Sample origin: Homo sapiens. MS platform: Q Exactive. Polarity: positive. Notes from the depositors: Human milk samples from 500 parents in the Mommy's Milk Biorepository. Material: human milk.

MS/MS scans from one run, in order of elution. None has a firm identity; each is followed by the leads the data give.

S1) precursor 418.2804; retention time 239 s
	67.055 <14> = C5H7+
	71.086 <13> = C5H11+
	79.054 <14> = C6H7+
	81.070 <19> = C6H9+
	83.086 <12> = C6H11+
	85.101 <10> = C6H13+
	93.070 <11> = C7H9+
	95.086 <27> = C7H11+
	107.086 <16> = C8H11+
	109.101 <16> = C8H13+
	119.086 <13> = C9H11+
	121.101 <40> = C9H13+
	131.086 <11> = C10H11+
	133.101 <17> = C10H13+
	135.117 <29> = C10H15+
	145.101 <8> = C11H13+
	147.117 <13> = C11H15+
	149.024 <10> = C8H5O3+
	155.106 <8> = C9H15O2+
	163.112 <9> = C11H15O+
	175.112 <10> = C12H15O+
	213.112 <15> = C11H17O4+
	227.179 <8> = C17H23+
	245.190 <11>
	255.174 <16> = C18H23O+
	263.201 <34>
	273.185 <39> = C18H25O2+
	274.189 <9>
	291.196 <43> = C18H27O3+
	292.199 <15>
	309.207 <10> = C18H29O4+
	365.232 <91> = C21H33O5+
	366.236 <20>
	383.243 <100> = C21H35O6+
	384.247 <24>
	385.222 <14>
Assignment: Tentatively the lipid MG 18:3;O3 (C21H36O7, [M+NH4]+).

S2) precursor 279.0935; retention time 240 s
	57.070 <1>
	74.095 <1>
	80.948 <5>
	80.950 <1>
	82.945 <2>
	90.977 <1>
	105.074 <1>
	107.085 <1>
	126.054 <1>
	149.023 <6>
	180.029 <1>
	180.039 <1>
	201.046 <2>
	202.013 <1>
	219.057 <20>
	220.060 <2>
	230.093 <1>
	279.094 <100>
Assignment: Tentative composition C18H16OP+.

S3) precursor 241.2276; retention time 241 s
	55.055 <11> = C4H7+
	61.040 <14>
	69.070 <18> = C5H9+
	73.040 <93> = C2H5N2O+
	81.070 <15> = C6H9+
	83.086 <22> = C6H11+
	95.086 <18> = C7H11+
	97.101 <8> = C7H13+
	106.951 <8>
	107.086 <8> = C8H11+
	109.101 <16> = C8H13+
	123.117 <10> = C9H15+
	132.870 <8>
	187.149 <9>
	197.071 <11>
	223.108 <9>
	241.227 <100> = C14H29N2O+ (precursor)
Assignment: Ion C14H29N2O+, likely [M+H]+ of C14H28N2O; structure open.

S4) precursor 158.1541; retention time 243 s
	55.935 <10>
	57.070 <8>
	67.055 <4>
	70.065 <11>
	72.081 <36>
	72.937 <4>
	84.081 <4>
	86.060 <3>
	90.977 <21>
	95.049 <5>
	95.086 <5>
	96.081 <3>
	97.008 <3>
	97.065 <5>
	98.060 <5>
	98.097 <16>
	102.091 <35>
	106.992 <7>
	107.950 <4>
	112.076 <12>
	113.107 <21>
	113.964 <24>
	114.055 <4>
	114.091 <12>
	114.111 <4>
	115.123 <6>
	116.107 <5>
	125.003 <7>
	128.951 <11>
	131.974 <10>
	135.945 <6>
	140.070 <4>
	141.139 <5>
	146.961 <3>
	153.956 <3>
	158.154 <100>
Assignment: Ion C9H20NO+, likely [M+H]+ of C9H19NO; structure open.

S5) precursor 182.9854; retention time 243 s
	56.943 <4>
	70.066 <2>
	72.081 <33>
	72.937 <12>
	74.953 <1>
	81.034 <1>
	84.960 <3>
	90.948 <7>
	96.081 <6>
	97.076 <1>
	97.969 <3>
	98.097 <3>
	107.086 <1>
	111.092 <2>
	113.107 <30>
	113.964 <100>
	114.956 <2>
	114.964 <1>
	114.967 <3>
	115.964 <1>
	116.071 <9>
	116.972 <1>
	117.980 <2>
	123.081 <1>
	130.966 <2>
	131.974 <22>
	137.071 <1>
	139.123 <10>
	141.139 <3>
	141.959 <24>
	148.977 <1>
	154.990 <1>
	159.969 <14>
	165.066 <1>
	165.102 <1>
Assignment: Reads as inorganic or metal-containing ion.

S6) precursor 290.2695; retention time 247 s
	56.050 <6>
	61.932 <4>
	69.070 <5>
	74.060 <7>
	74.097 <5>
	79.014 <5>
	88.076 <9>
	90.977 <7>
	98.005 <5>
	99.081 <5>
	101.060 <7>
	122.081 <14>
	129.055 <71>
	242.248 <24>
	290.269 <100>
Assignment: Composition C16H36NO3+; not identified further.

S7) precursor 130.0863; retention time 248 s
	55.055 <8> = C4H7+
	57.034 <8> = C3H5O+
	57.070 <8> = C4H9+
	58.066 <8> = C3H8N+
	60.045 <13> = C2H6NO+
	67.055 <10> = C5H7+
	69.034 <9> = C4H5O+
	69.070 <10> = C5H9+
	70.066 <9> = C4H8N+
	71.050 <7> = C4H7O+
	72.045 <7> = C3H6NO+
	72.081 <8> = C4H10N+
	74.097 <22> = C4H12N+
	82.065 <8> = C5H8N+
	83.049 <26> = C5H7O+
	84.044 <33> = C4H6NO+
	84.081 <69> = C5H10N+
	85.028 <6> = C4H5O2+
	86.060 <12> = C4H8NO+
	86.096 <7> = C5H12N+
	87.004 <30>
	87.092 <8>
	88.076 <30> = C4H10NO+
	88.112 <8>
	88.953 <67>
	94.065 <12> = C6H8N+
	95.049 <17> = C6H7O+
	102.091 <12> = C5H12NO+
	112.072 <6>
	112.076 <43> = C6H10NO+
	113.060 <7> = C6H9O2+
	113.964 <14>
	114.091 <8>
	126.150 <6>
	130.086 <100> = C6H12NO2+ (precursor)
Assignment: Ion C6H12NO2+, likely [M+H]+ of C6H11NO2; structure open.

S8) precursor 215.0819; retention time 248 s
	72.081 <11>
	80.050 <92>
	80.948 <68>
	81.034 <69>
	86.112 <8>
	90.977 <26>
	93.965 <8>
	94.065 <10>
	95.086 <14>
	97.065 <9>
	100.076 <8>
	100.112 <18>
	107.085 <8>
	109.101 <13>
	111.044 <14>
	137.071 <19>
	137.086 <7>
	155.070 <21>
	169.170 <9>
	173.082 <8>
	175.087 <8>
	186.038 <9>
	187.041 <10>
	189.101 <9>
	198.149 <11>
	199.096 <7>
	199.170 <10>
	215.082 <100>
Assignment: Composition C12H11N2O2+; not identified further. This scan alone may not settle the call.

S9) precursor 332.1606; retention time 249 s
	132.044 <13> = C8H6NO+
	164.071 <100> = C9H10NO2+ (*Cc1ccc(NC(=O)OC)cc1)
	165.074 <10>
	315.134 <4>
Assignment: Likely COC(=O)Nc1ccc(Cc2ccc(NC(=O)OC)cc2)cc1 (C17H18N2O4, [M+NH4]+).
Candidates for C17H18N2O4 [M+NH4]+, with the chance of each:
  COC(=O)Nc1ccc(Cc2ccc(NC(=O)OC)cc2)cc1, p=80%
  not listed, p=20%

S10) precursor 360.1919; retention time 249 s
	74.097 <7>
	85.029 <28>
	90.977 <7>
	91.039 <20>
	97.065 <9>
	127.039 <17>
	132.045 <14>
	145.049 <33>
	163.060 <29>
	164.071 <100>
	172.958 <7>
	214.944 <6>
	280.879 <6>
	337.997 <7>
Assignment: Ranked ion formulas (unconfirmed): C19H26N3O4+, score 0.80. If right, neutral C19H25N3O4, [M+H]+. Under C19H26N3O4+: fragments: 164.071 C9H10NO2+, 145.049 C6H9O4+, 132.045 C8H6NO+, 127.039 C6H7O3+, 97.065 C6H9O+, 91.039 C3H7O3+, 85.029 C4H5O2+, 74.097 C4H12N+.

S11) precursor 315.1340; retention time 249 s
	60.045 <1>
	74.097 <1>
	107.049 <2>
	120.081 <3>
	132.044 <34> = C8H6NO+
	133.048 <4>
	164.071 <100> = C9H10NO2+ (*Cc1ccc(NC(=O)OC)cc1)
	165.074 <10>
	280.264 <1>
Assignment: Likely COC(=O)Nc1ccc(Cc2ccc(NC(=O)OC)cc2)cc1 (C17H18N2O4, [M+H]+).
Candidates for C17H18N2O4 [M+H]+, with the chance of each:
  COC(=O)Nc1ccc(Cc2ccc(NC(=O)OC)cc2)cc1, p=74%
  not listed, p=26%

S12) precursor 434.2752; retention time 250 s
	55.055 <5> = C4H7+
	57.034 <3>
	67.055 <25> = C5H7+
	69.034 <3>
	71.049 <2>
	81.070 <5> = C6H9+
	83.086 <10> = C6H11+
	85.065 <3>
	90.876 <2>
	90.977 <3>
	93.070 <3>
	95.086 <4>
	97.101 <27> = C7H13+
	107.086 <6> = C8H11+
	109.101 <43> = C8H13+
	110.105 <4>
	119.085 <3>
	125.096 <44> = C8H13O+
	126.100 <3>
	135.081 <5> = C9H11O+
	137.096 <4>
	149.023 <3>
	153.091 <5> = C9H13O2+
	155.107 <11> = C9H15O2+
	171.102 <15> = C9H15O3+
	173.117 <14> = C9H17O3+
	189.112 <35> = C9H17O4+
	190.116 <2>
	227.128 <100> = C12H19O4+
	228.132 <12>
	229.144 <37> = C12H21O4+
	230.147 <3>
	245.139 <34> = C12H21O5+
	246.142 <5>
	399.238 <45> = C21H35O7+
	400.242 <10>
Assignment: Ion C21H40NO8+, likely [M+NH4]+ of C21H36O8; structure open.

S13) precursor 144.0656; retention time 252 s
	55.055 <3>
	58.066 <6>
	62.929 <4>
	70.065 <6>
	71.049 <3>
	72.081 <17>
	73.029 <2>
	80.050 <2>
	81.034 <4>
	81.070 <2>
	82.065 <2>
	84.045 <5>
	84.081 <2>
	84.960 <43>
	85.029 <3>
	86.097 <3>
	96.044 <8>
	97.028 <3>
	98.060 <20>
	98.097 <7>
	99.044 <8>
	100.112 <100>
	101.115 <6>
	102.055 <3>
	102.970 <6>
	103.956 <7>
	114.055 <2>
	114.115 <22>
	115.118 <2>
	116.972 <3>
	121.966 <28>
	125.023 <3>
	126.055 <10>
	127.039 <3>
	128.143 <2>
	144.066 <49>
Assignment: Composition C6H10NO3+; not identified further. Another ion of the same compound would help confirm this. Some main peaks are unassigned, so the spectrum may be mixed.

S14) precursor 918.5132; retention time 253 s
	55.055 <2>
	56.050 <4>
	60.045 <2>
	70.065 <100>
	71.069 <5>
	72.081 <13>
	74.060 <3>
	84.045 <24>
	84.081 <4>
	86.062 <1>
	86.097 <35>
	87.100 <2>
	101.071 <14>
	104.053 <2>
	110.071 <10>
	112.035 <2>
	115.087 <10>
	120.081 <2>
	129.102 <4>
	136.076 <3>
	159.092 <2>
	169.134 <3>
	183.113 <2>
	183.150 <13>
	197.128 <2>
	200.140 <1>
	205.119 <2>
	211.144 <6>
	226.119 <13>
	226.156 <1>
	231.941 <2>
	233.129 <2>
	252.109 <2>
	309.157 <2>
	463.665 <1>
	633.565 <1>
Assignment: By mass alone: 115.087 C5H11N2O+, 110.071 C5H8N3+, 101.071 C4H9N2O+, 86.097 C5H12N+, 84.045 C4H6NO+, 72.081 C4H10N+, 70.065 C4H8N+.

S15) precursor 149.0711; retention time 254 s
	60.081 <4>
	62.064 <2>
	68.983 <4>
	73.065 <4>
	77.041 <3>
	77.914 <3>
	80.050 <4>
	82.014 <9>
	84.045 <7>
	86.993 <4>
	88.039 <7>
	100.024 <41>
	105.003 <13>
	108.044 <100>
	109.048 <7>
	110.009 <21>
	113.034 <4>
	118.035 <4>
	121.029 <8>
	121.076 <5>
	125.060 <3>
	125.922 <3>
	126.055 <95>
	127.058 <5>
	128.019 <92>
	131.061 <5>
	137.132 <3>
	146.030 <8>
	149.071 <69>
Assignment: Composition C8H9N2O+; not identified further. This scan alone may not settle the call. Some main peaks are unassigned, so the spectrum may be mixed.

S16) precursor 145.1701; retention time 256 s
	55.055 <5> = C4H7+
	58.066 <11> = C3H8N+
	62.930 <9>
	64.928 <2>
	69.034 <2>
	70.066 <3>
	71.050 <4>
	72.045 <3>
	72.081 <11> = C4H10N+
	74.097 <5> = C4H12N+
	81.034 <8>
	82.065 <3>
	84.045 <2>
	84.960 <6>
	85.029 <4>
	86.060 <3>
	86.097 <3>
	95.049 <3>
	99.044 <10>
	100.076 <10>
	100.112 <100> = C6H14N+
	101.060 <2>
	101.116 <10>
	103.956 <10>
	105.954 <3>
	111.044 <3>
	116.997 <2>
	117.960 <2>
	118.967 <4>
	121.966 <52>
	122.969 <2>
	123.964 <20>
	127.039 <4>
	128.071 <6>
	129.055 <3>
	145.170 <7> = C8H21N2+ (precursor)
Assignment: Ion C8H21N2+, likely [M+H]+ of C8H20N2; structure open.
Candidates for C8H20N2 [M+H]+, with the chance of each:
  N,N'-diethylbutane-1,4-diamine, CCNCCCCNCC, p=32%
  not listed, p=68%
